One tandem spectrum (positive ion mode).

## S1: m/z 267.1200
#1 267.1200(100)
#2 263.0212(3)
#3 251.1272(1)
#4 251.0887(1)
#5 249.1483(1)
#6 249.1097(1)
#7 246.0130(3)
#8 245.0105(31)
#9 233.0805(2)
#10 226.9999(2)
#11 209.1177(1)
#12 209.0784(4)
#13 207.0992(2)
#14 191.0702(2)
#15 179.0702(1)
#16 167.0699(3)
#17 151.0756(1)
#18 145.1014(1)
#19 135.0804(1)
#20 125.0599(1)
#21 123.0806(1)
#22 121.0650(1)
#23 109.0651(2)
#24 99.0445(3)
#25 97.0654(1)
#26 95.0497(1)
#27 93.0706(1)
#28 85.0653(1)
Tentative composition C12H20NaO5+. This scan alone may not settle the call. tR 1.4 min.

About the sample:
Source given for the study: drinking fountain
Instrument: Q Exactive
Preparation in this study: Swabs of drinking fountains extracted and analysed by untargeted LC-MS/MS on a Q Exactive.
Setting: public drinking fountain
Material: drinking fountain swab
Study: Wide MS Course Human Habitat Group 5
Keywords: Metabolomics, Meta-metabolimcs
